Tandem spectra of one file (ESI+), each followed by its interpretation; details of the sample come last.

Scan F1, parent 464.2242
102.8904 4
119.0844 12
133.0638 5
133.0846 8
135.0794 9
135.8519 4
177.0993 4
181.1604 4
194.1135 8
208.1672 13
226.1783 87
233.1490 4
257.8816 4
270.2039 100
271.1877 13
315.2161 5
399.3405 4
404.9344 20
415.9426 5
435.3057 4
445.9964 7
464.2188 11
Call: Tentative composition C24H34NO8+. This scan alone may not settle the call. Retention 493 s.
Peak formulas, by exact mass: 119.0844 = C9H11+; 133.0638 = C9H9O+; 133.0846 = C6H13O3+; 135.0794 = C9H11O+; 208.1672 = C13H22NO+; 226.1783 = C13H24NO2+; 270.2039 = C15H28NO3+; 271.1877 = C15H27O4+; 464.2188 = C24H34NO8+ precursor

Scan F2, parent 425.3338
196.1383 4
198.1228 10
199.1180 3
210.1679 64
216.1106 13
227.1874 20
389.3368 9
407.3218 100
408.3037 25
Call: Tentative composition C24H45N2O4+. Retention 537 s.

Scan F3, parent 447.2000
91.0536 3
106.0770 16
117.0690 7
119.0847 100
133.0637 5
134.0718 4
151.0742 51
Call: Likely formula C24H30O8 ([M+H]+, ion C24H31O8+). Retention 523 s.
Possible structures for C24H30O8 [M+H]+ (probability): 12% COc1ccc(C2OC3COC(c4ccc(C)c(C)c4)OC3C(C(O)CO)O2)cc1OC; 9% COc1ccc(C2OCC3OC(c4ccc(C)c(C)c4)OC(C(O)CO)C3O2)cc1OC; 79% something else
Peak formulas, by exact mass: 106.0770 = C8H10+•; 117.0690 = C9H9+; 119.0847 = C9H11+; 133.0637 = C9H9O+; 151.0742 = C9H11O2+

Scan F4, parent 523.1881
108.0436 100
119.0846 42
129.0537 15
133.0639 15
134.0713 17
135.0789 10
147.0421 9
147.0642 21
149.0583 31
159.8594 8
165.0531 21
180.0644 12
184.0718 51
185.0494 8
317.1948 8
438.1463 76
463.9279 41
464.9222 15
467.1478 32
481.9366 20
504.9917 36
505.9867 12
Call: Fragments with one fitting formula: 147.0642 C6H11O4+, 129.0537 C6H9O3+, 119.0846 C9H11+, 108.0436 C6H6NO+. Retention 458 s.

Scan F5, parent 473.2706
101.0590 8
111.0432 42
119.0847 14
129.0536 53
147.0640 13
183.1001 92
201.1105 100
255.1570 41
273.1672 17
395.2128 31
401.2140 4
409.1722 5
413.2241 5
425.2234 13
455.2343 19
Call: Ranked ion formulas (unconfirmed): C24H41O9+, score 0.55. Assuming C24H41O9+: fragments: 273.1672 C14H25O5+, 255.1570 C14H23O4+, 201.1105 C10H17O4+, 183.1001 C10H15O3+, 147.0640 C6H11O4+, 129.0536 C6H9O3+, 119.0847 C9H11+, 111.0432 C6H7O2+, 101.0590 C5H9O2+. Retention 530 s.

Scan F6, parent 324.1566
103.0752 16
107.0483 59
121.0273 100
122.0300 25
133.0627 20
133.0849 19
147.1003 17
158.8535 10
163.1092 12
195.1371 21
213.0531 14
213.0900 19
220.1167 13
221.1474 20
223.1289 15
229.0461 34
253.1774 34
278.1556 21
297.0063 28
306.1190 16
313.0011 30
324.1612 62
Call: Tentative composition C20H22NO3+. This scan alone may not settle the call. Retention 498 s.

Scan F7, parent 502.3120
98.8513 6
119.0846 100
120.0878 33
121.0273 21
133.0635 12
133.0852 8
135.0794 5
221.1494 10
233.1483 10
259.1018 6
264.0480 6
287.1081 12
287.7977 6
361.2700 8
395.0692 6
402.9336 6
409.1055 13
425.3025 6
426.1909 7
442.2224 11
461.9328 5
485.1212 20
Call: Fragments with one fitting formula: 135.0794 C9H11O+, 133.0852 C6H13O3+, 119.0846 C9H11+. Retention 511 s.

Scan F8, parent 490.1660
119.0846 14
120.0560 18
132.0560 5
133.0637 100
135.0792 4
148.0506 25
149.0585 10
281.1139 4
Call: Ranked ion formulas (unconfirmed): C24H28NO10+, score 0.83. Assuming C24H28NO10+: fragment formulas: 149.0585 C9H9O2+, 135.0792 C9H11O+, 133.0637 C9H9O+, 119.0846 C9H11+. Retention 561 s.

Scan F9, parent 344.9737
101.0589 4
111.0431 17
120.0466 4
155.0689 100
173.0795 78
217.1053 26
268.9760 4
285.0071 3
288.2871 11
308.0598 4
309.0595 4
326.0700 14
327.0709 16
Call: Fragments with one fitting formula: 111.0431 C6H7O2+. Retention 467 s.

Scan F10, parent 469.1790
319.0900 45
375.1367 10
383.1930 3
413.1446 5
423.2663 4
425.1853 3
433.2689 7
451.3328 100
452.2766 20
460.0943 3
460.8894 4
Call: Tentative composition C24H30NaO8+. Some main peaks are unassigned, so the spectrum may be mixed. Retention 551 s.

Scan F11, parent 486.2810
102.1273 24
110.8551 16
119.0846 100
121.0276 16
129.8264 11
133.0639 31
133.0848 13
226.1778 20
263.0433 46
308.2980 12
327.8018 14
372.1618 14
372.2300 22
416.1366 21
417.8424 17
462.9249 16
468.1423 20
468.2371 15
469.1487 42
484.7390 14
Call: Tentative composition C28H40NO6+. Retention 514 s.

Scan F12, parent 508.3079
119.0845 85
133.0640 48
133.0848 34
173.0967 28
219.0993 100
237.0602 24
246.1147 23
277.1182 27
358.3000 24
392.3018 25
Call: Fragments with one fitting formula: 133.0848 C6H13O3+, 119.0845 C9H11+. Often a marker: 133.0848 (polyethylene glycol unit); isomers are possible. Retention 529 s.

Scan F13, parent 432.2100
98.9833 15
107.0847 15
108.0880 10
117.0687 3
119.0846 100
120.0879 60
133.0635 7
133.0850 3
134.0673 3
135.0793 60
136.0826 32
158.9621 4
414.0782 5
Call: Fragments with one fitting formula: 135.0793 C9H11O+, 119.0846 C9H11+, 107.0847 C8H11+. Retention 470 s.

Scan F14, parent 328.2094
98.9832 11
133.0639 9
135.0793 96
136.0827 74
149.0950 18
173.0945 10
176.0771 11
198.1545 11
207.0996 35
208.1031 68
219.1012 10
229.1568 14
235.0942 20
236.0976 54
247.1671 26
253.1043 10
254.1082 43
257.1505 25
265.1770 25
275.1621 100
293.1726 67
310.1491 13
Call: Likely formula C17H26O5 ([M+NH4]+, ion C17H30NO5+). Retention 544 s.

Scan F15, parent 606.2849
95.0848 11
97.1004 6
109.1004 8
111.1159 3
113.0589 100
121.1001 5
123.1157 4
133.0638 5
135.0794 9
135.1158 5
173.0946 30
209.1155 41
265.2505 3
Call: Likely formula C31H40O11 ([M+NH4]+, ion C31H44NO11+). Likely class: Benzene and substituted derivatives. Retention 548 s.
Peak formulas, by exact mass: 95.0848 = C7H11+; 97.1004 = C7H13+; 109.1004 = C8H13+; 113.0589 = C6H9O2+; 121.1001 = C9H13+; 133.0638 = C9H9O+; 135.0794 = C9H11O+; 135.1158 = C10H15+; 173.0946 = C12H13O+; 209.1155 = C12H17O3+

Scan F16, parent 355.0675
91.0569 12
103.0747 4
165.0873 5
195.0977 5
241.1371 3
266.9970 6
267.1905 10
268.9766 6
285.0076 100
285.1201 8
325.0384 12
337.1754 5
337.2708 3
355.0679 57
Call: Likely siloxane background ion. Retention 481 s.

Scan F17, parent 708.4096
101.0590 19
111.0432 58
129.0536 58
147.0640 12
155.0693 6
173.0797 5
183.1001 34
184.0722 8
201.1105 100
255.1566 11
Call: Likely formula C34H58O14 ([M+NH4]+, ion C34H62NO14+). Retention 551 s.
Possible structures for C34H58O14 [M+NH4]+ (probability): 14% O=C(CCCCC(=O)OCCCCOC(=O)CCCCC(=O)OCCCCOC(=O)CCCCC(=O)OCCCCO)OCCCCO (in silico); 86% something else
Peak formulas, by exact mass: 101.0590 = C5H9O2+; 111.0432 = C6H7O2+; 129.0536 = C6H9O3+; 147.0640 = C6H11O4+; 155.0693 = C8H11O3+; 173.0797 = C8H13O4+; 183.1001 = C10H15O3+; 201.1105 = C10H17O4+; 255.1566 = C14H23O4+

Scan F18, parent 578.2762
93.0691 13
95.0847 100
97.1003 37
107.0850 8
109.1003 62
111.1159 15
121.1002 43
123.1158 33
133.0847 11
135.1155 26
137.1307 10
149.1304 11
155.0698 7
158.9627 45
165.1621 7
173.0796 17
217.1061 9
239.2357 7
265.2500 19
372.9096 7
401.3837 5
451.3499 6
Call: Fragments with one fitting formula: 173.0796 C8H13O4+, 165.1621 C12H21+, 135.1155 C10H15+, 133.0847 C6H13O3+, 123.1158 C9H15+, 121.1002 C9H13+, 111.1159 C8H15+, 109.1003 C8H13+, 107.0850 C8H11+, 97.1003 C7H13+, 95.0847 C7H11+, 93.0691 C7H9+. Retention 519 s.

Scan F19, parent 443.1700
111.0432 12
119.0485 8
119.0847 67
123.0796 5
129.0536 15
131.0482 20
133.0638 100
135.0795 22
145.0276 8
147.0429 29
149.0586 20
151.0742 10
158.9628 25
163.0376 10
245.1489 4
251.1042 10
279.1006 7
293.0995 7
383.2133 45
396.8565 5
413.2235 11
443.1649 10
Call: Fragments with one fitting formula: 135.0795 C9H11O+, 129.0536 C6H9O3+, 123.0796 C8H11O+, 119.0847 C9H11+, 111.0432 C6H7O2+. Retention 465 s.

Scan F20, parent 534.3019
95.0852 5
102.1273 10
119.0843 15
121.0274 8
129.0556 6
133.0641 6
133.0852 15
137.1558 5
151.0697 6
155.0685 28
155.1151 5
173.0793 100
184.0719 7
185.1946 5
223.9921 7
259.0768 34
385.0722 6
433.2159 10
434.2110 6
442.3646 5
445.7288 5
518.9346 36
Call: Fragments with one fitting formula: 133.0852 C6H13O3+, 119.0843 C9H11+, 102.1273 C6H16N+, 95.0852 C7H11+. Often a marker: 133.0852 (polyethylene glycol unit); isomers are possible. Retention 516 s.

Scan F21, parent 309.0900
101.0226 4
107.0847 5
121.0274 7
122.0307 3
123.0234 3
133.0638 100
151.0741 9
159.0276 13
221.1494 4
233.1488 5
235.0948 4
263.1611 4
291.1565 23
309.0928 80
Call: Fragments with one fitting formula: 159.0276 C6H7O5+. Ranked ion formulas (unconfirmed): C10H17N2O9+, score 0.32. Retention 520 s.

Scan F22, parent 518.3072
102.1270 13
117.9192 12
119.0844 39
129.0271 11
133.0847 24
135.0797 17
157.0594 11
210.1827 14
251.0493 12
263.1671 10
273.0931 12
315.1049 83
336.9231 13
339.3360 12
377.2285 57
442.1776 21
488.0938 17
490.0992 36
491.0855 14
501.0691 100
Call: Fragments with one fitting formula: 157.0594 C6H9N2O3+, 135.0797 C9H11O+, 133.0847 C6H13O3+, 119.0844 C9H11+, 102.1270 C6H16N+. Often a marker: 133.0847 (polyethylene glycol unit); isomers are possible. Retention 476 s.

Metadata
Species: Homo sapiens
Instrument: LTQ Orbitrap Velos
Preparation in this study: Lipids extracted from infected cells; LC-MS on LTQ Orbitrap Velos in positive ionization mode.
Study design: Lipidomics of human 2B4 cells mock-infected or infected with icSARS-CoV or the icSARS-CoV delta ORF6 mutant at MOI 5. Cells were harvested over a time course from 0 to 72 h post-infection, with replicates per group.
Sample: material: cells; time: 36 h post-infection; method: lipidomics, positive ionization, LTQ Orbitrap Velos; dose: MOI 5; strain: 2B4; treatment: mock infection
Title: Lipidomics charactarization of SARS infected 2B4 cells positive ionization
Tags: proteomics
